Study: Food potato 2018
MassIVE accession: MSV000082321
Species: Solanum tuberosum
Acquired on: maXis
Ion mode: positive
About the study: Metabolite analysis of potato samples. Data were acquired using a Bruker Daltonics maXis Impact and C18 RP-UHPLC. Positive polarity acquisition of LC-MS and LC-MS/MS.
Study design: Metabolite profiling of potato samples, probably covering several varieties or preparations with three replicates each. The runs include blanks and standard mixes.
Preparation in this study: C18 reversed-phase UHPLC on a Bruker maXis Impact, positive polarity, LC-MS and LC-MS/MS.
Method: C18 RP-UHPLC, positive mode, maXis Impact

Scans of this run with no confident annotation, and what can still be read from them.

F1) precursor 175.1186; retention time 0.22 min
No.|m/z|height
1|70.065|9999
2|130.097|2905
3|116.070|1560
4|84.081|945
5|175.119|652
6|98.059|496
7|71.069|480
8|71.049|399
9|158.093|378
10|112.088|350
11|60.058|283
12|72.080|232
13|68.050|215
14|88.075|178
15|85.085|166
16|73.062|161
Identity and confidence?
[M+H]+ of C6H14N4O2, probably Arginine, NC(N)=NCCCC(N)C(=O)O.
Peak formulas, by exact mass: 175.119 C6H15N4O2+ (precursor) | 130.097 C5H12N3O+ loss of CH3NO | 116.070 C5H10NO2+ (piece *CCCC(N)C(=O)O) | 98.059 C5H8NO+ loss of CH7N3O | 84.081 C5H10N+ loss of CH5N3O2 | 70.065 C4H8N+ loss of C2H7N3O2
Ranked candidates for C6H14N4O2 [M+H]+: 85% Arginine, NC(N)=NCCCC(N)C(=O)O | 15% not listed

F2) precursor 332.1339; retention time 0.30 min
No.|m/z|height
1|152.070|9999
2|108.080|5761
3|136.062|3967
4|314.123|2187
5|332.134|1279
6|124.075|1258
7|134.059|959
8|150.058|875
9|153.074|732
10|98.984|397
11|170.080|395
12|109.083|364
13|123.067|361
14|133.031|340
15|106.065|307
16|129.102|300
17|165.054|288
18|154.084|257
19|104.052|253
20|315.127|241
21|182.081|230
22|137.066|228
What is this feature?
[M+H]+ of C14H21NO8; a weak lead is Pyridoxine + O-Hex, Cc1ncc(COC2OC(CO)C(O)C(O)C2O)c(CO)c1O or something close to it.
Peak formulas, by exact mass: 332.134 C14H22NO8+ (precursor) | 314.123 C14H20NO7+ loss of H2O | 152.070 C8H10NO2+ loss of C6H12O6 | 134.059 C8H8NO+ loss of C6H14O7 | 124.075 C7H10NO+ | 108.080 C7H10N+
Ranked candidates for C14H21NO8 [M+H]+: 15% Pyridoxine + O-Hex, Cc1ncc(COC2OC(CO)C(O)C(O)C2O)c(CO)c1O | 8% Cc1ncc(COCC2OC(O)C(O)C(O)C2O)c(CO)c1O | 4% Cc1ncc(COC2(CO)OC(CO)C(O)C2O)c(CO)c1O | 73% not listed

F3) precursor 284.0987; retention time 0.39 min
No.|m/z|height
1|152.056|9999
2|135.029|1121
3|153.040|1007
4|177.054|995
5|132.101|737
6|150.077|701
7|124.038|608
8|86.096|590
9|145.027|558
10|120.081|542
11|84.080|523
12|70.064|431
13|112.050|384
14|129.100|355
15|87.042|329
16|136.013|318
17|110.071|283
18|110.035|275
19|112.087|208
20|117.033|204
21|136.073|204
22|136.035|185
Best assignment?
Tentatively Guanosine, Nc1nc2c(ncn2C2OC(CO)C(O)C2O)c(=O)[nH]1 (C10H13N5O5, [M+H]+).
Peak formulas, by exact mass: 153.040 C5H5N4O2+ loss of C5H9NO3 | 152.056 C5H6N5O+ loss of C5H8O4 | 124.038 C6H6NO2+ loss of C4H8N4O3 | 84.080 C5H10N+ | 70.064 C4H8N+
Ranked candidates for C10H13N5O5 [M+H]+: 68% Guanosine, Nc1nc2c(ncn2C2OC(CO)C(O)C2O)c(=O)[nH]1 | 32% not listed

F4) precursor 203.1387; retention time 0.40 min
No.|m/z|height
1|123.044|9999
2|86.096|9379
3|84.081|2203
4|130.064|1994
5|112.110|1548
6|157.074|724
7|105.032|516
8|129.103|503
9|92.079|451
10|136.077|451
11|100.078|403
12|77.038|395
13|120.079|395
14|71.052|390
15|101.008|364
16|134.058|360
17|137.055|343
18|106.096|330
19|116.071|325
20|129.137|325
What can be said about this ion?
Best ion formula, uncertain: C9H19N2O3+.
Peak formulas, by exact mass: 112.110 C7H14N+ loss of C2H5NO3 | 105.032 C7H5O+ loss of C2H14N2O2 | 86.096 C5H12N+ loss of C4H7NO3 | 84.081 C5H10N+ loss of C4H9NO3

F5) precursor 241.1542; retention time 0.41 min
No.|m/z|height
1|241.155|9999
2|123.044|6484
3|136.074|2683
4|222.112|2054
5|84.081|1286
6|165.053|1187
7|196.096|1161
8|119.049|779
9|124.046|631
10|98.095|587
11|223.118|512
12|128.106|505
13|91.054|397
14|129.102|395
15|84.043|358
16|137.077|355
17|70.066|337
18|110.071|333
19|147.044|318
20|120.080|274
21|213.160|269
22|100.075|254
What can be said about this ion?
Best ion formula, uncertain: C12H21N2O3+.
Peak formulas, by exact mass: 241.155 C12H21N2O3+ (precursor) | 213.160 C11H21N2O2+ loss of CO | 196.096 C10H14NO3+ loss of C2H7N | 136.074 C8H10NO+ loss of C4H11NO2 | 128.106 C7H14NO+ loss of C5H7NO2 | 123.044 C7H7O2+ loss of C5H14N2O | 119.049 C8H7O+ loss of C4H14N2O2 | 98.095 C6H12N+ loss of C6H9NO3 | 91.054 C7H7+ loss of C5H14N2O3 | 84.081 C5H10N+ loss of C7H11NO3 | 84.043 C4H6NO+ loss of C8H15NO2 | 70.066 C4H8N+ loss of C8H13NO3
Ranked candidates for C12H17NO3 [M+NH4]+: 30% 3-(3,4-dihydroxyphenyl)-N-propylpropanamide, CCCNC(=O)CCc1ccc(O)c(O)c1 | 70% not listed

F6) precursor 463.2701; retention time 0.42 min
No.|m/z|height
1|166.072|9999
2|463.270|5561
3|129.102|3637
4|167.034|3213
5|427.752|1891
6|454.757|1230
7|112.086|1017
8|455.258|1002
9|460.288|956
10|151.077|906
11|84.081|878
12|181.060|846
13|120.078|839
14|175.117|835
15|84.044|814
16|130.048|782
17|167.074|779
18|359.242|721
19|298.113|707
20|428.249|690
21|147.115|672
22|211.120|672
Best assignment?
Low-mass fragments fit 84.081 C5H10N+.

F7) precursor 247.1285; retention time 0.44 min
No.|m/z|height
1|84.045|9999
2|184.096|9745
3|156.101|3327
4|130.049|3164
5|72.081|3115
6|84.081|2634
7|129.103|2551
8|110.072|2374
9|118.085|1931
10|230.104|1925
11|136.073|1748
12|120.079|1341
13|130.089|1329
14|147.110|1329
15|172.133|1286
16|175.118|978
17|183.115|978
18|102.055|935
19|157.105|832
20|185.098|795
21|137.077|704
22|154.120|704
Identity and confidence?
Tentatively gamma-glutamylvaline, CC(C)C(NC(=O)CCC(N)C(=O)O)C(=O)O (C10H18N2O5, [M+H]+). Class: Carboxylic acids and derivatives.
Peak formulas, by exact mass: 230.104 C10H16NO5+ loss of NH3 | 184.096 C9H14NO3+ loss of CH5NO2 | 172.133 C9H18NO2+ loss of CHNO3 | 156.101 C8H14NO2+ loss of C2H5NO3 | 130.049 C5H8NO3+ loss of C5H11NO2 | 118.085 C5H12NO2+ loss of C5H7NO3 | 102.055 C4H8NO2+ loss of C6H11NO3 | 84.081 C5H10N+ loss of C5H9NO5 | 84.045 C4H6NO+ loss of C6H13NO4 | 72.081 C4H10N+ loss of C6H9NO5
Ranked candidates for C10H18N2O5 [M+H]+: 52% gamma-glutamylvaline, CC(C)C(NC(=O)CCC(N)C(=O)O)C(=O)O | 4% 2-amino-5-[[(1S)-1-carboxybutyl]amino]-5-oxopentanoic acid, CCCC(NC(=O)CCC(N)C(=O)O)C(=O)O | 3% H-glu-val-oh, CC(C)C(NC(=O)C(N)CCC(=O)O)C(=O)O | 41% not listed

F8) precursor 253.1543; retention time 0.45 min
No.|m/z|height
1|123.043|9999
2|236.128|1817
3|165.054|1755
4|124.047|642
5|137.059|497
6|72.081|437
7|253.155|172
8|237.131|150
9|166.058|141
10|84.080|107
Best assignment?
[M+H]+ of C13H20N2O3, probably N-(4-aminobutyl)-3-(3,4-dihydroxyphenyl)propanimidic acid, NCCCCNC(=O)CCc1ccc(O)c(O)c1.
Peak formulas, by exact mass: 253.155 C13H21N2O3+ (precursor) | 236.128 C13H18NO3+ loss of NH3 | 165.054 C9H9O3+ (piece *C(=O)CCc1ccc(O)c(O)c1) | 137.059 C8H9O2+ (piece *CCc1ccc(O)c(O)c1) | 123.043 C7H7O2+ (piece *Cc1ccc(O)c(O)c1) | 72.081 C4H10N+ (piece *CCCCN)
Ranked candidates for C13H20N2O3 [M+H]+: 73% N-(4-aminobutyl)-3-(3,4-dihydroxyphenyl)propanimidic acid, NCCCCNC(=O)CCc1ccc(O)c(O)c1 | 27% not listed

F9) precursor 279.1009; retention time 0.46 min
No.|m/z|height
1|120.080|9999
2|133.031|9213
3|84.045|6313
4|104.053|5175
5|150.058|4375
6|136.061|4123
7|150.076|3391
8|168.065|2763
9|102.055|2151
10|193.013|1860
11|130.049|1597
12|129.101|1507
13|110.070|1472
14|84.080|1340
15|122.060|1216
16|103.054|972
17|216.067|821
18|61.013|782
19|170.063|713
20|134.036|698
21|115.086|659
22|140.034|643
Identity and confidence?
Tentatively gamma-Glutamylmethionine, CSCCC(NC(=O)CCC(N)C(=O)O)C(=O)O (C10H18N2O5S, [M+H]+).
Peak formulas, by exact mass: 216.067 C9H14NO3S+ loss of CH5NO2 | 170.063 C8H12NOS+ loss of C2H7NO4 | 168.065 C8H10NO3+ loss of C2H9NO2S | 150.076 C5H12NO4+ loss of C5H7NOS | 150.058 C5H12NO2S+ loss of C5H7NO3 | 140.034 C6H6NO3+ loss of C4H13NO2S | 136.061 C4H10NO4+ loss of C6H9NOS | 133.031 C5H9O2S+ loss of C5H10N2O3 | 130.049 C5H8NO3+ loss of C5H11NO2S | 122.060 C7H8NO+ loss of C3H11NO4S | 115.086 C5H11N2O+ loss of C5H8O4S | 104.053 C4H10NS+ loss of C6H9NO5 | 103.054 C8H7+ loss of C2H12N2O5S | 102.055 C4H8NO2+ loss of C6H11NO3S | 84.080 C5H10N+ loss of C5H9NO5S | 84.045 C4H6NO+ loss of C6H13NO4S
Ranked candidates for C10H18N2O5S [M+H]+: 65% gamma-Glutamylmethionine, CSCCC(NC(=O)CCC(N)C(=O)O)C(=O)O | 35% not listed

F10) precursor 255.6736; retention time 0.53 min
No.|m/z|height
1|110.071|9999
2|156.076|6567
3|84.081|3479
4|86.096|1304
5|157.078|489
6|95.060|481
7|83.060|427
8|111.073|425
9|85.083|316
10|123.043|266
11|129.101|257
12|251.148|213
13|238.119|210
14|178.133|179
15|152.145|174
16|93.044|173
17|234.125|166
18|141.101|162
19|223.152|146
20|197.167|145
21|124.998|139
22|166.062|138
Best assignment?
No annotation.

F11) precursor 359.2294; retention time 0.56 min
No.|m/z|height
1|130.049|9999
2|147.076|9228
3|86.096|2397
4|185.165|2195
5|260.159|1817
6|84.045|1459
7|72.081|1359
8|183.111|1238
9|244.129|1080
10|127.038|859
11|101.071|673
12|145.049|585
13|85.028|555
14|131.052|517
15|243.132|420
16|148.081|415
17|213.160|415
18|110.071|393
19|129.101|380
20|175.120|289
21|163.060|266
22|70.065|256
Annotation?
C16H31N4O5+; most likely C16H30N4O5 as [M+H]+. No structure assigned.
Peak formulas, by exact mass: 260.159 C11H22N3O4+ loss of C5H9NO | 244.129 C10H18N3O4+ loss of C6H13NO | 243.132 C11H19N2O4+ loss of C5H12N2O | 213.160 C11H21N2O2+ loss of C5H10N2O3 | 185.165 C10H21N2O+ loss of C6H10N2O4 | 183.111 C9H15N2O2+ loss of C7H16N2O3 | 147.076 C5H11N2O3+ | 130.049 C5H8NO3+ | 127.038 C6H7O3+ | 101.071 C4H9N2O+ | 86.096 C5H12N+ | 85.028 C4H5O2+ | 84.045 C4H6NO+ | 72.081 C4H10N+
Ranked candidates for C16H30N4O5 [M+H]+: 21% Val-Leu-Gln, CC(C)CC(NC(=O)C(N)C(C)C)C(=O)NC(CCC(N)=O)C(=O)O | 12% Val-Ile-Gln, CCC(C)C(NC(=O)C(N)C(C)C)C(=O)NC(CCC(N)=O)C(=O)O | 67% not listed

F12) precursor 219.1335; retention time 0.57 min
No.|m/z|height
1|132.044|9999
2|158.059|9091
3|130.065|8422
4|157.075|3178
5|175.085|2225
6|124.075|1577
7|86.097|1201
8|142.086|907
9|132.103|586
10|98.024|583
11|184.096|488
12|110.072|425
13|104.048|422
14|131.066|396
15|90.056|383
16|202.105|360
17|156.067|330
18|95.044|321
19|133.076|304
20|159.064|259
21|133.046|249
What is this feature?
Composition C9H19N2O4+; not identified further. Much of the strong signal is not assigned to this ion.

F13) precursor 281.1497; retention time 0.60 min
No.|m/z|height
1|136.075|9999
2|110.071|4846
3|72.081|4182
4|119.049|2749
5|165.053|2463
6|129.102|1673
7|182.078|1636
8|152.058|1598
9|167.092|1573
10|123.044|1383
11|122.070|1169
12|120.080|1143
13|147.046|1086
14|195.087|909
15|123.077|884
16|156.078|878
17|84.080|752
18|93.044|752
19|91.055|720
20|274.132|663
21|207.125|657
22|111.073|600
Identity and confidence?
C14H21N2O4+; most likely C14H20N2O4 as [M+H]+. No structure assigned. Class: Carboxylic acids and derivatives.
Peak formulas, by exact mass: 165.053 C9H9O3+ loss of C5H12N2O | 136.075 C8H10NO+ loss of C6H11NO3 | 123.077 C3H11N2O3+ loss of C11H10O | 123.044 C7H7O2+ loss of C7H14N2O2 | 119.049 C8H7O+ loss of C6H14N2O3 | 93.044 C5H5N2+ loss of C9H16O4 | 91.055 C7H7+ loss of C7H14N2O4 | 84.080 C5H10N+ loss of C9H11NO4 | 72.081 C4H10N+

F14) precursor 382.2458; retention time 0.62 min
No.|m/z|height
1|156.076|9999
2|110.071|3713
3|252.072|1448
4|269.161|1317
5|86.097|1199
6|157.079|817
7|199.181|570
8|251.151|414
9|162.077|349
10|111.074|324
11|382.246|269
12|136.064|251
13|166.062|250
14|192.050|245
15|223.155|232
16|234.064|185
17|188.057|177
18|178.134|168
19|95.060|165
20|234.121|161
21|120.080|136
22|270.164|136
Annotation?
[M+H]+ of C18H31N5O4; a weak lead is CCC(C)C(N)C(=O)NC(C(=O)NC(Cc1cnc[nH]1)C(=O)O)C(C)CC or something close to it.
Peak formulas, by exact mass: 382.246 C18H32N5O4+ (precursor) | 199.181 C11H23N2O+ loss of C7H9N3O3 | 156.076 C6H10N3O2+ | 110.071 C5H8N3+ | 86.097 C5H12N+
Ranked candidates for C18H31N5O4 [M+H]+: 7% CCC(C)C(N)C(=O)NC(CC(C)C)C(=O)NC(Cc1cnc[nH]1)C(=O)O | 4% CCC(C)C(N)C(=O)NC(C(=O)NC(Cc1cnc[nH]1)C(=O)O)C(C)CC | 89% not listed

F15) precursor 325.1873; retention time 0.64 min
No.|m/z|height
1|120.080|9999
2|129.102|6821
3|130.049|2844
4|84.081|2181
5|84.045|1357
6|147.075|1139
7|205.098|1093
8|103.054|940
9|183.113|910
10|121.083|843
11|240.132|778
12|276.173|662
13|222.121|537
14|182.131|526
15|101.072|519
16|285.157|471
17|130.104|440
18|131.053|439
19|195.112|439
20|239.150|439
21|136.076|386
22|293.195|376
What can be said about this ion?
Formula candidates: C15H25N4O4+, score 0.15. Low-mass fragments fit 147.075 C5H11N2O3+, 103.054 C8H7+, 101.072 C4H9N2O+, 84.081 C5H10N+, 84.045 C4H6NO+. Possible markers: 84.081 (lysine or pipecolate immonium).

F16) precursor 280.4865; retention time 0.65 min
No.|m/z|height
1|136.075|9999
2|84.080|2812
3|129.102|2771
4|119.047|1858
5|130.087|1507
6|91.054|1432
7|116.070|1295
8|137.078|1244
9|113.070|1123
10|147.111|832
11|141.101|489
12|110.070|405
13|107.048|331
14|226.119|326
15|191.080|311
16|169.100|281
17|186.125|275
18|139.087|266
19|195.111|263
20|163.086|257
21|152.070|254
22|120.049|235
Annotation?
Unknown.

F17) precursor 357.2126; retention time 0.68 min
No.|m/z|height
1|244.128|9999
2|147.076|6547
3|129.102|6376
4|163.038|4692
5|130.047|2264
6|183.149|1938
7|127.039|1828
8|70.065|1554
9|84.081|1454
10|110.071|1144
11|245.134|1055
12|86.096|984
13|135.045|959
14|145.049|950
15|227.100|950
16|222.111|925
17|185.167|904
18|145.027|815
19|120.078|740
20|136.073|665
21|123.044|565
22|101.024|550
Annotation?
Low-mass fragments fit 86.096 C5H12N+, 84.081 C5H10N+, 70.065 C4H8N+. Possible markers: 70.065 (proline immonium).

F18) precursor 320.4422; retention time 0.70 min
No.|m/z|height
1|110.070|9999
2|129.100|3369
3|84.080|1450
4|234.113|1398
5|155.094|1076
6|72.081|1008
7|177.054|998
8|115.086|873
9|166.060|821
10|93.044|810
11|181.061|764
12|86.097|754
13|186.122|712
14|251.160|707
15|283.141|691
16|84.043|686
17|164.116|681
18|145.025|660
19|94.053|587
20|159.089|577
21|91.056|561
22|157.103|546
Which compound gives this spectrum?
Low-mass fragments fit 115.086 C5H11N2O+, 86.097 C5H12N+, 84.080 C5H10N+, 72.081 C4H10N+.

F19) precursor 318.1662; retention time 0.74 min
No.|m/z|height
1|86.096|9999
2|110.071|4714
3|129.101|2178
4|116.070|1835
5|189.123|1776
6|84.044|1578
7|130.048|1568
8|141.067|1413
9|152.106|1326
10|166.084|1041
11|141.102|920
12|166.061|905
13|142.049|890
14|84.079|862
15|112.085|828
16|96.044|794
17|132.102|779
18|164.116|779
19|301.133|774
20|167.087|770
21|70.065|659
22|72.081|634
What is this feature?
C13H24N3O6+; most likely C13H23N3O6 as [M+H]+. No structure assigned.
Peak formulas, by exact mass: 189.123 C8H17N2O3+ loss of C5H7NO3 | 166.061 C7H8N3O2+ loss of C6H16O4 | 164.116 C9H14N3+ loss of C4H10O6 | 152.106 C9H14NO+ loss of C4H10N2O5 | 142.049 C6H8NO3+ loss of C7H16N2O3 | 141.102 C7H13N2O+ loss of C6H11NO5 | 141.067 C6H9N2O2+ loss of C7H15NO4 | 132.102 C6H14NO2+ loss of C7H10N2O4 | 130.048 C5H8NO3+ loss of C8H16N2O3 | 116.070 C5H10NO2+ | 112.085 C5H10N3+ | 110.071 C5H8N3+ | 96.044 C5H6NO+ | 86.096 C5H12N+ | 84.044 C4H6NO+ | 72.081 C4H10N+ | 70.065 C4H8N+
Ranked candidates for C13H23N3O6 [M+H]+: 23% gamma-Glu-Leu-Gly, CC(C)CC(NC(=O)CCC(N)C(=O)O)C(=O)NCC(=O)O | 6% Leu-Gly-Glu, CC(C)CC(N)C(=O)NCC(=O)NC(CCC(=O)O)C(=O)O | 3% CC(C)CC(NC(=O)CNC(=O)CCC(N)C(=O)O)C(=O)O (in silico) | 68% not listed

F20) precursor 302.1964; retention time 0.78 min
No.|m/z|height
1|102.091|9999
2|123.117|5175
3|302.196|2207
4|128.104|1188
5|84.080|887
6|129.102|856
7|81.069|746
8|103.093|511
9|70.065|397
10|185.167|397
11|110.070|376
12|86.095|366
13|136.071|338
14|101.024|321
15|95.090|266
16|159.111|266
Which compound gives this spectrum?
Tentatively CC1(C)CC(OC(=O)CCC(=O)O)CC(C)(C)N1CCO (C15H27NO5, [M+H]+).
Peak formulas, by exact mass: 302.196 C15H28NO5+ (precursor) | 123.117 C9H15+ loss of C6H13NO5 | 102.091 C5H12NO+ | 84.080 C5H10N+ | 81.069 C6H9+
Ranked candidates for C15H27NO5 [M+H]+: 64% CC1(C)CC(OC(=O)CCC(=O)O)CC(C)(C)N1CCO | 5% CC1(C)CC(O)CC(C)(C)N1CCOC(=O)CCC(=O)O | 4% CCON1C(C)(C)CC(OC(=O)CCC(=O)O)CC1(C)C | 3% CC(O)N1C(C)(C)CC(OC(=O)CCC(=O)O)CC1(C)C | 24% not listed

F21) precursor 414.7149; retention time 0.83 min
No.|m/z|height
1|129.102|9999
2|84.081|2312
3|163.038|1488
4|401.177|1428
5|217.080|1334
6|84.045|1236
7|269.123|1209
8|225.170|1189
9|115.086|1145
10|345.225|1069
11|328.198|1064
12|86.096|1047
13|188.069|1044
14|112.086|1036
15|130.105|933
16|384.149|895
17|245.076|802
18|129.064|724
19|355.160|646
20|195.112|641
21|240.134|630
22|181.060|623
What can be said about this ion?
Low-mass fragments fit 115.086 C5H11N2O+, 86.096 C5H12N+, 84.081 C5H10N+, 84.045 C4H6NO+. Possible markers: 84.081 (lysine or pipecolate immonium).

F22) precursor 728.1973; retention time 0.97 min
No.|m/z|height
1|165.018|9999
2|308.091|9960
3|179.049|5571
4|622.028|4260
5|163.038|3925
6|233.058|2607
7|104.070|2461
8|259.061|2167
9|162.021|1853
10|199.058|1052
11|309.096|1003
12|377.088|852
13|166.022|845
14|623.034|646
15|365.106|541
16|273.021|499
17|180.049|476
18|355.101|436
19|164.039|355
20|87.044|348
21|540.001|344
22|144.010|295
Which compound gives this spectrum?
C30H38N3O16S+; most likely C30H37N3O16S as [M+H]+. No structure assigned.
Peak formulas, by exact mass: 180.049 C5H10NO6+ | 165.018 C8H5O4+ | 163.038 C9H7O3+ | 162.021 C5H8NO3S+ | 104.070 C4H10NO2+
